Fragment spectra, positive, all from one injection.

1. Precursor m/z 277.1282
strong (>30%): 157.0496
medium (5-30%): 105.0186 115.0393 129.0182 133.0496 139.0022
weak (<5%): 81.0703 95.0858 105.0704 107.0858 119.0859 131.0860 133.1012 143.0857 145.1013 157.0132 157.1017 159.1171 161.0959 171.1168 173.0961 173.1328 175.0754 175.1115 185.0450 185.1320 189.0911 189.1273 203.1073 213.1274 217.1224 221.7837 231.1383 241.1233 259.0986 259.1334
[M+H]+ of C12H20O7; best candidate, uncertain: Triethyl citrate, CCOC(=O)CC(O)(CC(=O)OCC)C(=O)OCC. (p = 0.62). Elutes at 6.0 min.
Peak assignments: m/z 157.0496 C7H9O4+ loss of C5H12O3; m/z 133.0496 C5H9O4+ loss of C7H12O3; m/z 129.0182 C5H5O4+ loss of C7H16O3; m/z 115.0393 C5H7O3+ loss of C7H14O4; m/z 105.0186 C3H5O4+ loss of C9H16O3
Chance of each structure for C12H20O7 [M+H]+: Triethyl citrate, CCOC(=O)CC(O)(CC(=O)OCC)C(=O)OCC 0.62; not listed 0.38

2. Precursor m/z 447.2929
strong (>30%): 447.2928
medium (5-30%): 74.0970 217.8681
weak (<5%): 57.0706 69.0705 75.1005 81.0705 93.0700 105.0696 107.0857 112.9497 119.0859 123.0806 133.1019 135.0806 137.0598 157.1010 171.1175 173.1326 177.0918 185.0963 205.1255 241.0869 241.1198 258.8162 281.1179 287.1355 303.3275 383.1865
Composition C21H44NaO8+; not identified further. This ion alone may not settle the call. Elutes at 6.2 min.

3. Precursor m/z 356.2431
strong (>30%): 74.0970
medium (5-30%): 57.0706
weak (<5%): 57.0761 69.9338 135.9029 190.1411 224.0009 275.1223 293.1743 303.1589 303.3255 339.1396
Ion formula probably C19H34NO5+. (p = 0.58). Elutes at 5.8 min.
Peak assignments: m/z 74.0970 C4H12N+; m/z 57.0706 C4H9+

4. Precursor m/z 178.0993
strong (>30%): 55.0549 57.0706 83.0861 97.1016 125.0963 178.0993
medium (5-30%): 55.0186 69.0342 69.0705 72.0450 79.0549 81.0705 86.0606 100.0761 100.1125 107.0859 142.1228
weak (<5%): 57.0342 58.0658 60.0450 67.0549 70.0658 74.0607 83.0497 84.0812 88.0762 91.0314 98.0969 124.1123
C8H17ClNO+; most likely C8H16ClNO as [M+H]+. No structure assigned. (p = 0.89). Elutes at 5.9 min.
Peak assignments: m/z 178.0993 C8H17ClNO+ (precursor); m/z 142.1228 C8H16NO+ loss of HCl; m/z 100.1125 C6H14N+ loss of C2H3ClO; m/z 100.0761 C5H10NO+ loss of C3H7Cl; m/z 97.1016 C7H13+ loss of CH4ClNO; m/z 88.0762 C4H10NO+ loss of C4H7Cl; m/z 86.0606 C4H8NO+ loss of C4H9Cl; m/z 83.0861 C6H11+ loss of C2H6ClNO; m/z 83.0497 C5H7O+ loss of C3H10ClN; m/z 81.0705 C6H9+ loss of C2H8ClNO; m/z 79.0549 C6H7+ loss of C2H10ClNO; m/z 72.0450 C3H6NO+ loss of C5H11Cl; m/z 69.0705 C5H9+ loss of C3H8ClNO; m/z 69.0342 C4H5O+ loss of C4H12ClN; m/z 67.0549 C5H7+ loss of C3H10ClNO; m/z 57.0706 C4H9+ loss of C4H8ClNO; m/z 55.0549 C4H7+ loss of C4H10ClNO; m/z 55.0186 C3H3O+ loss of C5H14ClN
Chance of each structure for C8H16ClNO [M+H]+: 8-chlorooctanamide, NC(=O)CCCCCCCCl 0.34; 3-chlorooctanamide, CCCCCC(Cl)CC(N)=O 0.06; not listed 0.60

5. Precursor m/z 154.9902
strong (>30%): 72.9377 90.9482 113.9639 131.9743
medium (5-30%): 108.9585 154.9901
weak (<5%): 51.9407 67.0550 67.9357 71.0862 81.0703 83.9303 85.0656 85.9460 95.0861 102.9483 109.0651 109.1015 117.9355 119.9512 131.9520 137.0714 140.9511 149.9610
Reads as inorganic or metal-containing ion. (p = 0.80). Elutes at 6.2 min.

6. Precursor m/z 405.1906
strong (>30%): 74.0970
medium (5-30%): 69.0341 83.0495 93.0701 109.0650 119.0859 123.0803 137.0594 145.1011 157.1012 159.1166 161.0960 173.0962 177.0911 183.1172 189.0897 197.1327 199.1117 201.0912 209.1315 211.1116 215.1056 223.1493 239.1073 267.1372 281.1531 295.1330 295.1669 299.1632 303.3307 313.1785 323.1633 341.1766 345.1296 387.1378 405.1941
Ion formula probably C22H29O7+. (p = 0.83). Elutes at 5.8 min.
Peak assignments: m/z 405.1941 C22H29O7+ (precursor); m/z 341.1766 C21H25O4+ loss of CH2O2 + H2O; m/z 295.1330 C19H19O3+ loss of C3H10O4; m/z 239.1073 C16H15O2+ loss of C6H14O5; m/z 223.1493 C17H19+ loss of C5H10O7; m/z 211.1116 C15H15O+ loss of C7H14O6; m/z 201.0912 C13H13O2+; m/z 199.1117 C14H15O+; m/z 197.1327 C15H17+; m/z 183.1172 C14H15+; m/z 177.0911 C11H13O2+; m/z 173.0962 C12H13O+; m/z 161.0960 C11H13O+; m/z 159.1166 C12H15+; m/z 157.1012 C12H13+; m/z 145.1011 C11H13+; m/z 137.0594 C8H9O2+; m/z 123.0803 C8H11O+; m/z 119.0859 C9H11+; m/z 109.0650 C7H9O+; m/z 93.0701 C7H9+; m/z 83.0495 C5H7O+; m/z 69.0341 C4H5O+
Chance of each structure for C22H28O7 [M+H]+: Chromolaenide, C=C1C(=O)OC2C=C(C)C(OC(C)=O)CC=C(C)CC(OC(=O)C(C)=CCO)C12 0.18; C=C1C(=O)OC2C=C(C)CCC=C(COC(C)=O)CC(OC(=O)C3(C)OC3C)C12 0.07; not listed 0.75

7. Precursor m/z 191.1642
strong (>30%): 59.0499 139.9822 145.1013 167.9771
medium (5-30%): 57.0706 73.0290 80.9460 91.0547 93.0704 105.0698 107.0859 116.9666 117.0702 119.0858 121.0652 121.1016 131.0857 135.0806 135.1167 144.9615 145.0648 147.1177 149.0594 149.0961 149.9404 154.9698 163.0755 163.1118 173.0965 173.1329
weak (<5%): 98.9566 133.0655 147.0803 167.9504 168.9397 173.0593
C10H23O3+; most likely C10H22O3 as [M+H]+. No structure assigned. Elutes at 6.0 min.

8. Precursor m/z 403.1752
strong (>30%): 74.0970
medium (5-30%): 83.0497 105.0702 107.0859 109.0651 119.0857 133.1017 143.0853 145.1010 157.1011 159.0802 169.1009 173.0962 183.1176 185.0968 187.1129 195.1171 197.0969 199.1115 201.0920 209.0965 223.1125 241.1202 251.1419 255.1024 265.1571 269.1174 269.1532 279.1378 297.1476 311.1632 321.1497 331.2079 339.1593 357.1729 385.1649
C22H27O7+; most likely C22H26O7 as [M+H]+. No structure assigned. Some main peaks are unassigned, so the spectrum may be mixed. Elutes at 5.7 min.

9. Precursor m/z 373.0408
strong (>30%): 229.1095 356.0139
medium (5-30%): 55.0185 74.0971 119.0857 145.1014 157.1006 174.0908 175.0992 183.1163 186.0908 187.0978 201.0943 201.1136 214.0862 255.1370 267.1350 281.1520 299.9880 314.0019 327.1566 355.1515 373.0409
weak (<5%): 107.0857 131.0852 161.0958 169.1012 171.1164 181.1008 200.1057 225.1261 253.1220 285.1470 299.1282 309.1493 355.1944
Low-mass fragments fit 145.1014 C11H13+, 119.0857 C9H11+, 74.0971 C4H12N+, 55.0185 C3H3O+. Formula: undetermined. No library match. Elutes at 5.7 min.

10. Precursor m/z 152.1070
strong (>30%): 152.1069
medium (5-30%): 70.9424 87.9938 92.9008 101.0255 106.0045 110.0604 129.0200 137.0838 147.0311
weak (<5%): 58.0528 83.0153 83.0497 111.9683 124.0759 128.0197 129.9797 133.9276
Composition C9H14NO+; not identified further. Elutes at 5.7 min.

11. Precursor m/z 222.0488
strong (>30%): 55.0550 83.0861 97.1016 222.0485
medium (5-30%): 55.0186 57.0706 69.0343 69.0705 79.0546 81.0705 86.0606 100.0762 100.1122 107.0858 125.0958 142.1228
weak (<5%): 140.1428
Ion formula probably C8H17BrNO+. (p = 0.65). Elutes at 6.3 min.
Peak assignments: m/z 222.0485 C8H17BrNO+ (precursor); m/z 142.1228 C8H16NO+ loss of HBr; m/z 107.0858 C8H11+ loss of H6BrNO; m/z 100.1122 C6H14N+ loss of C2H3BrO; m/z 100.0762 C5H10NO+ loss of C3H7Br; m/z 97.1016 C7H13+ loss of CH4BrNO; m/z 86.0606 C4H8NO+ loss of C4H9Br; m/z 83.0861 C6H11+ loss of C2H6BrNO; m/z 81.0705 C6H9+ loss of C2H8BrNO; m/z 79.0546 C6H7+ loss of C2H10BrNO; m/z 69.0705 C5H9+ loss of C3H8BrNO; m/z 69.0343 C4H5O+ loss of C4H12BrN; m/z 57.0706 C4H9+ loss of C4H8BrNO; m/z 55.0550 C4H7+ loss of C4H10BrNO; m/z 55.0186 C3H3O+ loss of C5H14BrN
Chance of each structure for C8H16BrNO [M+H]+: CCCCCC(Br)CC(N)=O (in silico) 0.06; 8-bromooctanamide, NC(=O)CCCCCCCBr 0.04; not listed 0.90

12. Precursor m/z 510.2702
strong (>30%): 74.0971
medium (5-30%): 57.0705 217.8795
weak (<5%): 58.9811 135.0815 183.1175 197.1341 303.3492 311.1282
Low-mass fragments fit 74.0971 C4H12N+, 57.0705 C4H9+. Formula: undetermined. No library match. Elutes at 6.0 min.

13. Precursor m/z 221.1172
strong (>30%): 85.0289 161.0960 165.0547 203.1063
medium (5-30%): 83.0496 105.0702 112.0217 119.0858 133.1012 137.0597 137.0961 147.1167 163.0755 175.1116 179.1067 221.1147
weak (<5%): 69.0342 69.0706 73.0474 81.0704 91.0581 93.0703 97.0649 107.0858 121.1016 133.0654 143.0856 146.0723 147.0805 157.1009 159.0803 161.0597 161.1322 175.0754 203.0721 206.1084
C13H17O3+; most likely C13H16O3 as [M+H]+. No structure assigned. (p = 0.84). Elutes at 5.8 min.
Peak assignments: m/z 203.1063 C13H15O2+ loss of H2O; m/z 179.1067 C11H15O2+ loss of C2H2O; m/z 175.1116 C12H15O+ loss of CH2O2; m/z 165.0547 C9H9O3+ loss of C4H8; m/z 163.0755 C10H11O2+ loss of C3H6O; m/z 161.0960 C11H13O+ loss of C2H4O2; m/z 161.0597 C10H9O2+ loss of C3H8O; m/z 157.1009 C12H13+ loss of CH2O2 + H2O; m/z 147.1167 C11H15+ loss of C2H2O3; m/z 147.0805 C10H11O+ loss of C3H6O2; m/z 137.0961 C9H13O+ loss of C4H4O2; m/z 137.0597 C8H9O2+ loss of C5H8O; m/z 133.1012 C10H13+ loss of C3H4O3; m/z 119.0858 C9H11+ loss of C4H6O3; m/z 107.0858 C8H11+ loss of C5H6O3; m/z 105.0702 C8H9+ loss of C5H8O3; m/z 85.0289 C4H5O2+ loss of C9H12O; m/z 83.0496 C5H7O+ loss of C8H10O2

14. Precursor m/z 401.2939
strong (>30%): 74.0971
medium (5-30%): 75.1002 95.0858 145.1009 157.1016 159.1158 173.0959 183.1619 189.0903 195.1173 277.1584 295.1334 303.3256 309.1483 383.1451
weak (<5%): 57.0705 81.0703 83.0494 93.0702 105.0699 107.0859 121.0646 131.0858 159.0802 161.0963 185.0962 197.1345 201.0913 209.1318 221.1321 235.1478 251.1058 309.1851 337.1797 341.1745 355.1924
Low-mass fragments fit 157.1016 C12H13+, 95.0858 C7H11+, 74.0971 C4H12N+. Formula: undetermined. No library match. Elutes at 6.1 min.

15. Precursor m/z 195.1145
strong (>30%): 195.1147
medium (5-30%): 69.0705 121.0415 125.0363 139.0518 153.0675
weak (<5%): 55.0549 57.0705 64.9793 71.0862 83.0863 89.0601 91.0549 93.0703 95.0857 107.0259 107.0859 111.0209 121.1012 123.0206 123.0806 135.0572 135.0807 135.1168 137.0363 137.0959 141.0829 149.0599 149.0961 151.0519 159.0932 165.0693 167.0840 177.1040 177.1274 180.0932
[M+H]+ of C8H19O3P; a weak lead is Octylphosphonic acid, CCCCCCCCP(=O)(O)O or something close to it. Likely class: Organic phosphonic acids and derivatives. (p = 0.51). Elutes at 6.3 min.
Peak assignments: m/z 195.1147 C8H20O3P+ (precursor); m/z 167.0840 C6H16O3P+ loss of C2H4; m/z 153.0675 C5H14O3P+ loss of C3H6; m/z 151.0519 C5H12O3P+ loss of C3H8; m/z 139.0518 C4H12O3P+ loss of C4H8; m/z 137.0363 C4H10O3P+ loss of C4H10; m/z 125.0363 C3H10O3P+ loss of C5H10; m/z 123.0206 C3H8O3P+ loss of C5H12; m/z 111.0209 C2H8O3P+ loss of C6H12; m/z 107.0859 C8H11+ loss of H9O3P; m/z 95.0857 C7H11+ loss of CH9O3P; m/z 93.0703 C7H9+ loss of CH11O3P; m/z 83.0863 C6H11+ loss of C2H9O3P; m/z 71.0862 C5H11+ loss of C3H9O3P; m/z 69.0705 C5H9+ loss of C3H11O3P; m/z 57.0705 C4H9+ loss of C4H11O3P; m/z 55.0549 C4H7+ loss of C4H13O3P
Chance of each structure for C8H19O3P [M+H]+: Octylphosphonic acid, CCCCCCCCP(=O)(O)O 0.28; not listed 0.72

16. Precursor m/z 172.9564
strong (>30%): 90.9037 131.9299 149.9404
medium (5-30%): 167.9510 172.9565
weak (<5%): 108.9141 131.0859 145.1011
Reads as inorganic or metal-containing ion. (p = 0.80). Elutes at 6.2 min.

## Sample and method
Source given for the study: environmental samples
Acquired on: Q Exactive
Run details: setting: CTD cast seawater; material: seawater dissolved organic matter (PPL extract); method: LC-MS/MS positive mode, Q Exactive
Study: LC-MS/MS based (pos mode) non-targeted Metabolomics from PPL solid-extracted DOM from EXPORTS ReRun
Tags: dom, EXPORTS, Marine Metabolomics
Accession: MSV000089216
